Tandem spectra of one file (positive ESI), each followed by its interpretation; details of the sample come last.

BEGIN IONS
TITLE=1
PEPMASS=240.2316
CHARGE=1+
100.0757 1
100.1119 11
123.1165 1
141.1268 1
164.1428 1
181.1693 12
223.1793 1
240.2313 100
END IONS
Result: Ion formula probably C15H30NO+. Retention 62.2 min.

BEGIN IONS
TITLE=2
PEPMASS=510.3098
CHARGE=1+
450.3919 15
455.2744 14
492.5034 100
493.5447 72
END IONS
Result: Ion formula C33H40N3O2+; adduct and structure open. This scan alone may not settle the call. Retention 62.4 min.

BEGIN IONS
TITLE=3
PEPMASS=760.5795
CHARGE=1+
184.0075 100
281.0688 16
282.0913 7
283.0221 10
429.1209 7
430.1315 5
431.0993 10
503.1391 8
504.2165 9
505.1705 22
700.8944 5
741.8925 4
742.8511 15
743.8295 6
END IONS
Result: Ion formula probably C42H83NO8P+. This scan alone may not settle the call. Retention 62.8 min.

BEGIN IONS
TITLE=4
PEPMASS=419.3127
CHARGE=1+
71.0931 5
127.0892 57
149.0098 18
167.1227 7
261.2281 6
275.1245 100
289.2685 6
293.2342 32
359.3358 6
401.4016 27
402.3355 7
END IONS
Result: Ion formula C26H43O4+; adduct and structure open. This scan alone may not settle the call. Some main peaks are unassigned, so the spectrum may be mixed. Retention 62.8 min.

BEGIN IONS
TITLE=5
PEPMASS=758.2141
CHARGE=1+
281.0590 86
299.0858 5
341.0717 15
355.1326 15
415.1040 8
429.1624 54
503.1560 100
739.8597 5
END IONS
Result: Reads as siloxane background ion. This scan alone may not settle the call. Confidence 0.93. Retention 62.9 min.

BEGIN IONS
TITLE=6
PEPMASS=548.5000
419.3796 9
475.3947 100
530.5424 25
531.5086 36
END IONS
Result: Ion formula probably C35H66NO3+. This scan alone may not settle the call. Some main peaks are unassigned, so the spectrum may be mixed. Retention 63.0 min.

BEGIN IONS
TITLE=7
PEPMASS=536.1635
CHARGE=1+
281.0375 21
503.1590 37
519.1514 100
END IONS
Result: Reads as siloxane background ion. This scan alone may not settle the call. Confidence 0.93. Retention 63.0 min.

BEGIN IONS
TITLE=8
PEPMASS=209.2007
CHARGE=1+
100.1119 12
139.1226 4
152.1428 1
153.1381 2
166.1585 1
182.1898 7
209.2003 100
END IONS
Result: Likely formula C13H24N2 ([M+H]+, ion C13H25N2+). Confidence 0.82. Retention 63.2 min.
Assigned peaks: 100.1119 C6H14N+ | 139.1226 C8H15N2+ (C5H10 lost) | 152.1428 C10H18N+ (C3H7N lost) | 153.1381 C9H17N2+ (C4H8 lost) | 166.1585 C11H20N+ (C2H5N lost) | 182.1898 C12H24N+ (HCN lost) | 209.2003 precursor

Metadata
Source: Homo sapiens
Instrument: LTQ Orbitrap Velos
Method: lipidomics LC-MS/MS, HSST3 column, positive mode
Treatment: icMERS-CoV infection
Time: 36 h
Material: primary lung fibroblasts
Data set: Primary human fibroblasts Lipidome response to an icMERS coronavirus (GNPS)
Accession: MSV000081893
